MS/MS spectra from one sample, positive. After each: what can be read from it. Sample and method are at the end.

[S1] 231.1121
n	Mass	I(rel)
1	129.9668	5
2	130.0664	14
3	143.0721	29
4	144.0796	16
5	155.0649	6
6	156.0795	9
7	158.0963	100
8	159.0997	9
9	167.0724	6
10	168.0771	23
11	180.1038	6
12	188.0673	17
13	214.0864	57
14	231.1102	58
Neutral losses: NH3 to 214.0864. Ranked ion formulas (unconfirmed): C13H15N2O2+ 0.92. If right, neutral C13H14N2O2, [M+H]+. Assuming C13H15N2O2+: fragment formulas: 214.0864 C13H12NO2+, 158.0963 C11H12N+. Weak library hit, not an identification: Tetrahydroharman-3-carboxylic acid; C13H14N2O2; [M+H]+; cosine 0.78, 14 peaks. It comes off at 0.6 min.

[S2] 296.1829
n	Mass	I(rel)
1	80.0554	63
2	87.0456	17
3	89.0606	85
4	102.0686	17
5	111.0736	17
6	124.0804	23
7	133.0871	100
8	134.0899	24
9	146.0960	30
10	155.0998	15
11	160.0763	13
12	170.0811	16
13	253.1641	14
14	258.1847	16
Not annotated. It comes off at 1.9 min.

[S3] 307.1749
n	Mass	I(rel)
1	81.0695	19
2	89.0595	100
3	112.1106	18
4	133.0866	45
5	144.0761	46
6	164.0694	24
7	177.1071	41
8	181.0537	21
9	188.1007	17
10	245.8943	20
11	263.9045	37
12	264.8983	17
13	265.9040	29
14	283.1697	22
Small ions: 144.0761 C5H10N3O2+, 89.0595 C4H9O2+, 81.0695 C6H9+. Possible markers: 89.0595 (polyethylene glycol unit). It comes off at 2.0 min.

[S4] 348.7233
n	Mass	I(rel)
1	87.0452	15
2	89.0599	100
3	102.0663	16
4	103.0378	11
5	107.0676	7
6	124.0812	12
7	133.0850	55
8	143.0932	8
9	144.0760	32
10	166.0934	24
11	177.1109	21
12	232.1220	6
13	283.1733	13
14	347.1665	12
Small ions: 144.0760 C5H10N3O2+, 102.0663 C3H8N3O+, 89.0599 C4H9O2+. Possible markers: 89.0599 (polyethylene glycol unit). It comes off at 2.4 min.

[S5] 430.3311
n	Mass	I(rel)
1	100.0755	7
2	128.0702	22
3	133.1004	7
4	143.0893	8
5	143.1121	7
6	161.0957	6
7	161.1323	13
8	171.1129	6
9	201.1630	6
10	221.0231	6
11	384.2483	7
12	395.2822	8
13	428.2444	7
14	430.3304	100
Ion formula C27H44NO3+; adduct and structure open. It comes off at 3.0 min.

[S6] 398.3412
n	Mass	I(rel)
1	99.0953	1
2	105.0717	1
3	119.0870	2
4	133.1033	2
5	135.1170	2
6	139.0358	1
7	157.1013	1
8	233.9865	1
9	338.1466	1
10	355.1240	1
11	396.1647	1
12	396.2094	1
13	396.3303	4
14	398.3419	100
Tentative composition C27H44NO+. It comes off at 3.3 min.

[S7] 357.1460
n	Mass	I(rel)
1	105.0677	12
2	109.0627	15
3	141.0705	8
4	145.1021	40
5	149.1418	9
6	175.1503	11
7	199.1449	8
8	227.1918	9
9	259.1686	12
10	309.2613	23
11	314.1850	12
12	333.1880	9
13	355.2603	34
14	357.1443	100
Neutral losses: H3PO4 to 259.1686. It comes off at 3.5 min.

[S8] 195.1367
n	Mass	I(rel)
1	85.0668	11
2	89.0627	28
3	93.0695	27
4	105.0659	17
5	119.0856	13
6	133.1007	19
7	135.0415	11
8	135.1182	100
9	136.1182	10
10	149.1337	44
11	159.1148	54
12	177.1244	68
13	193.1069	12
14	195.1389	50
Neutral losses: 2 H2O to 159.1148. Small ions: 133.1007 C10H13+, 119.0856 C9H11+, 93.0695 C7H9+. It comes off at 4.0 min.

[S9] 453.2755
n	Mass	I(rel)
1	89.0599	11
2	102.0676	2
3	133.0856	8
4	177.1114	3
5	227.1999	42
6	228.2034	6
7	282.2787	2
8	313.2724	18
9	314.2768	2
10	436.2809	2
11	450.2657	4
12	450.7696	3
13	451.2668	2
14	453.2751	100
Small ions: 133.0856 C6H13O3+, 89.0599 C4H9O2+. Possible markers: 133.0856 (polyethylene glycol unit), 89.0599 (polyethylene glycol unit). Ranked ion formulas (unconfirmed): C25H42O5P+ 0.28. It comes off at 4.2 min.

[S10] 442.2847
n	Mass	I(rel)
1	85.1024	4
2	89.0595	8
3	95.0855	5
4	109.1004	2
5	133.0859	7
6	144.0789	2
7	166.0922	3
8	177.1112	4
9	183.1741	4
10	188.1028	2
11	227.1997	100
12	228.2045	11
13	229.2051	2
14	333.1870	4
Small ions: 133.0859 C6H13O3+, 95.0855 C7H11+, 89.0595 C4H9O2+. It comes off at 4.2 min.

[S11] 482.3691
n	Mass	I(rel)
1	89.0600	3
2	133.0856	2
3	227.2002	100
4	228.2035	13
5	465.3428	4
Likely CCCCCCCCCCCC(=O)OCCOCCOCCOCCOCCOCCO or a close isomer (C24H48O8, [M+NH4]+). Likely class: Fatty Acyls. It comes off at 4.5 min.
Possible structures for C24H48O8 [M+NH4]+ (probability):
  CCCCCCCCCCCC(=O)OCCOCCOCCOCCOCCOCCO, p=0.77
  something else, p=0.23
Peak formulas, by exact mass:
  227.2002: C14H27O2+

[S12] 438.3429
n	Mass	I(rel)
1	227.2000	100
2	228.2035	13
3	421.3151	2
Likely CCCCCCCCCCCC(=O)OCCOCCOCCOCCOCCO or a close isomer (C22H44O7, [M+NH4]+). Likely class: Fatty Acyls. It comes off at 4.5 min.
Possible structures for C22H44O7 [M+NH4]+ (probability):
  CCCCCCCCCCCC(=O)OCCOCCOCCOCCOCCO, p=0.75
  something else, p=0.25
Peak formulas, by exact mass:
  227.2000: C14H27O2+

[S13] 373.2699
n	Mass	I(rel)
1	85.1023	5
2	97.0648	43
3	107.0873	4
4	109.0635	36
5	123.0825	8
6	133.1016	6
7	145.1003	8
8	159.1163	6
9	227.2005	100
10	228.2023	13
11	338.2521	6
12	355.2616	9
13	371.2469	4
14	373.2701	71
Small ions: 159.1163 C12H15+, 133.1016 C10H13+, 97.0648 C6H9O+. It comes off at 4.6 min.

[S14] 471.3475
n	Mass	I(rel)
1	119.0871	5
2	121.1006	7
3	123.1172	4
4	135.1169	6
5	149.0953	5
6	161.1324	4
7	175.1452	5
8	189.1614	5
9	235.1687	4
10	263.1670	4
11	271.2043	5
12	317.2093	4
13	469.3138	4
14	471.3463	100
Ion formula C30H47O4+; adduct and structure open. It comes off at 4.7 min.

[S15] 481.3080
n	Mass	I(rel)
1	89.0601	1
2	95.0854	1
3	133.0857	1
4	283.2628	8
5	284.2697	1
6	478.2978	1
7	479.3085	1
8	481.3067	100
Small ions: 133.0857 C6H13O3+, 95.0854 C7H11+, 89.0601 C4H9O2+. Possible markers: 89.0601 (polyethylene glycol unit). It comes off at 5.4 min.

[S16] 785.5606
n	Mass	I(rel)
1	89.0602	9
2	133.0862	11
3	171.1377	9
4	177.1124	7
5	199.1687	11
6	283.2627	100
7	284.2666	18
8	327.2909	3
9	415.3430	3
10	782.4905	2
Tentative composition C40H81O14+. It comes off at 5.5 min.
Peak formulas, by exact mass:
  283.2627: C18H35O2+
  199.1687: C12H23O2+
  177.1124: C8H17O4+
  171.1377: C10H19O2+
  133.0862: C6H13O3+
  89.0602: C4H9O2+

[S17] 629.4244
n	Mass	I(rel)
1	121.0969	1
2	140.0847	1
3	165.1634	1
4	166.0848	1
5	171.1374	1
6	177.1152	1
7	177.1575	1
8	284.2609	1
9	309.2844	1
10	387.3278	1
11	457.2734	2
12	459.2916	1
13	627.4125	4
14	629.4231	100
Small ions: 165.1634 C12H21+, 121.0969 C4H13N2O2+. It comes off at 5.9 min.

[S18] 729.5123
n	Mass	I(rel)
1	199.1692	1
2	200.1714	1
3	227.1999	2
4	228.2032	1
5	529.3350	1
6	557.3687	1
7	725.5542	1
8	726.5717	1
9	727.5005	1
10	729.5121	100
Tentative composition C38H74NaO11+. This ion alone may not settle the call. It comes off at 6.8 min.

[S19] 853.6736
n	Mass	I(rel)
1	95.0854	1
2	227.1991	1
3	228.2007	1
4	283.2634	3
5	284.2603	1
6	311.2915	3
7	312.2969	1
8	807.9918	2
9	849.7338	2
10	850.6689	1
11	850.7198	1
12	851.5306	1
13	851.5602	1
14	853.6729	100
Ion formula C48H94NaO10+; adduct and structure open. This ion alone may not settle the call. It comes off at 7.5 min.

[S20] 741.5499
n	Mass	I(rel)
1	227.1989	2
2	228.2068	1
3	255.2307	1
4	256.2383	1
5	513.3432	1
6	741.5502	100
Tentative composition C40H78NaO10+. It comes off at 8.0 min.

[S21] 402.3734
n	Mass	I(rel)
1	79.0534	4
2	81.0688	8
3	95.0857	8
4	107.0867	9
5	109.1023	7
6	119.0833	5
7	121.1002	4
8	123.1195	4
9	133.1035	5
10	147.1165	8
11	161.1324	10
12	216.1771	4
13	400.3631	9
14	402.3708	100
Tentative composition C27H48NO+. This scan alone may not settle the call. It comes off at 8.9 min.

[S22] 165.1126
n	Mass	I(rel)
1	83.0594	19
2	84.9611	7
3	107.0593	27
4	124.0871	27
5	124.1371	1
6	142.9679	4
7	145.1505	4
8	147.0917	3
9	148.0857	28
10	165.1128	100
Tentative composition C8H13N4+. This scan alone may not settle the call. It comes off at 10.1 min.
Peak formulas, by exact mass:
  165.1128: C8H13N4+ (precursor)
  124.0871: C6H10N3+ (C2H3N lost)
  107.0593: C6H7N2+ (C2H6N2 lost)
  83.0594: C4H7N2+ (C4H6N2 lost)

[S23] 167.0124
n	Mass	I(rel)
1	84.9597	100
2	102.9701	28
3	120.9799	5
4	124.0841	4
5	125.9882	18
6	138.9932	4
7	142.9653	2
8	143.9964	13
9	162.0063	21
Reads as inorganic or metal-containing ion. It comes off at 10.3 min.

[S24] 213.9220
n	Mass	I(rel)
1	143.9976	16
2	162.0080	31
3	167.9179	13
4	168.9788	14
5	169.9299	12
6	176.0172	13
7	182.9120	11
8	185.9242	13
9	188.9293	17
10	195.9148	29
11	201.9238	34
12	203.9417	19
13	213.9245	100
Reads as inorganic or metal-containing ion. It comes off at 10.6 min.

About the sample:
Source: Homo sapiens
Acquired on: maXis
Study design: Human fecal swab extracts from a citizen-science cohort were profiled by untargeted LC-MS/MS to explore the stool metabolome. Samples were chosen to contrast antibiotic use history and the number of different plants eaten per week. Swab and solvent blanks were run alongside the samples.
Material: feces (swab extract)
Extract: 90% ethanol
Project: AMG 500 09202016
Tags: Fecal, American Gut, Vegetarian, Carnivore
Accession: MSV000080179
